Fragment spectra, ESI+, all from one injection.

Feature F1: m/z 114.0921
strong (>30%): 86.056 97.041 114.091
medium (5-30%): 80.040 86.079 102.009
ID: Ion formula probably C6H12NO+. RT = 3.7 min

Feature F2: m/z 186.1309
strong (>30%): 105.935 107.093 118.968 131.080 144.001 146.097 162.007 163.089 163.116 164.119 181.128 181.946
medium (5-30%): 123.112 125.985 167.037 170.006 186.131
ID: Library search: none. Formula: undetermined. RT = 3.8 min

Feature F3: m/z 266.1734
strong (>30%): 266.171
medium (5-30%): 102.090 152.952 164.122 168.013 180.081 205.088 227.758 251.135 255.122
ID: Ion formula probably C13H25NNaO3+. This ion alone may not settle the call. Some main peaks are unassigned, so the spectrum may be mixed. RT = 4.2 min

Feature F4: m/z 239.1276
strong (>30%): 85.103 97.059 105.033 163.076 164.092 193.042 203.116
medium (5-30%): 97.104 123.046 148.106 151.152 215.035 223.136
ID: Ion formula probably C11H20NaO4+. This ion alone may not settle the call. RT = 4.2 min

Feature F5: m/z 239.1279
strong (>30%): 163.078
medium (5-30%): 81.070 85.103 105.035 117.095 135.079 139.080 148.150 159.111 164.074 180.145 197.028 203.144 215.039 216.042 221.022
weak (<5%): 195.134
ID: Ion formula probably C11H20NaO4+. This ion alone may not settle the call. Some main peaks are unassigned, so the spectrum may be mixed. RT = 4.2 min

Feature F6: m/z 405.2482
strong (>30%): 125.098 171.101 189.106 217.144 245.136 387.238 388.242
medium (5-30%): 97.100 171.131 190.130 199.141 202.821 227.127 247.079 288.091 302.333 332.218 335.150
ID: Ion formula probably C21H35F2O5+. This scan alone may not settle the call. Some main peaks are unassigned, so the spectrum may be mixed. RT = 4.3 min

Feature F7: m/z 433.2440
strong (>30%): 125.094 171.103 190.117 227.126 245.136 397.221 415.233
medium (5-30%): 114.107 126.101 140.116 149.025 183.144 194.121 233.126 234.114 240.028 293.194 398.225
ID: The ion is C21H37O9+. This scan alone may not settle the call. Some main peaks are unassigned, so the spectrum may be mixed. RT = 4.4 min

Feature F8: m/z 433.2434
strong (>30%): 125.098 171.103 [C9H15O3+] 189.113 [C9H17O4+] 227.127 [C12H19O4+] 245.137 [C12H21O5+ (loss of C9H16O4)] 397.217 398.225 415.236
medium (5-30%): 83.086 [C6H11+] 98.104 107.087 126.100 147.043 [C9H7O2+] 167.099 228.128 246.145 416.238 431.258
ID: Ion formula probably C21H37O9+. RT = 4.4 min

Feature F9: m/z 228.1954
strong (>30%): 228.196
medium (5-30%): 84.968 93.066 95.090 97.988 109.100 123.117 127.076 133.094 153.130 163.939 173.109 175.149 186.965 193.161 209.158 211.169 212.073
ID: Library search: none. Formula: undetermined. Small ions: 127.076 C7H11O2+, 123.117 C9H15+. RT = 4.5 min

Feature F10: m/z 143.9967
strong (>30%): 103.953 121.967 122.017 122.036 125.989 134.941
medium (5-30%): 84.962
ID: Reads as inorganic or metal-containing ion. This scan alone may not settle the call. (p = 0.67). RT = 4.5 min

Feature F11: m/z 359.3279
strong (>30%): 240.232 [C15H30NO+ (loss of C5H13NO2)] 359.329 [precursor]
medium (5-30%): 109.036 170.832 192.065 211.061 212.203 222.943 241.236 250.181 255.071 259.157 298.071
weak (<5%): 137.121 227.059 241.274 311.160 323.024
ID: Ion formula probably C20H43N2O3+. This scan alone may not settle the call. (p = 0.74). RT = 4.5 min.
Structure candidates for C20H43N2O3 [M]+, most likely first: CCCCCCCCCCCC(=O)NCCC[N+](C)(C)CC(O)CO (0.45) | none of these (0.55)

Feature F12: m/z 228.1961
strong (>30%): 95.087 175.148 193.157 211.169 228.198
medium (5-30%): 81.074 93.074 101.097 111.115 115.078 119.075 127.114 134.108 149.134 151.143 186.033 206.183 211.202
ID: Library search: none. Formula: undetermined. Mass differences fit NH3 to 211.169, H2O + NH3 to 193.157. RT = 4.5 min

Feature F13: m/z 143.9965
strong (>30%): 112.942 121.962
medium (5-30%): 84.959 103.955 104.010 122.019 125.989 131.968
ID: Reads as inorganic or metal-containing ion. (p = 0.80). RT = 4.6 min

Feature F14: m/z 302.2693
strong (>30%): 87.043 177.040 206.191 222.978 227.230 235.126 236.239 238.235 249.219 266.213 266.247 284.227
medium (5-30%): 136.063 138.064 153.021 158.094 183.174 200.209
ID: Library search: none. Formula: undetermined. RT = 4.6 min

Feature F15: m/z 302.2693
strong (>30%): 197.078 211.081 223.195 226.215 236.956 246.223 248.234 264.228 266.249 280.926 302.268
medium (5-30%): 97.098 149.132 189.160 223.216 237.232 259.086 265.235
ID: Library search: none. Formula: undetermined. Mass differences fit 3 H2O to 248.234. RT = 4.6 min

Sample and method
Organism or sample type: Homo sapiens
MS platform: maXis
Clinical group: healthy
Method: C18 reverse phase, ESI positive, maXis
Material: hand skin swab
Extract: ethanol-water (1:1)
Study: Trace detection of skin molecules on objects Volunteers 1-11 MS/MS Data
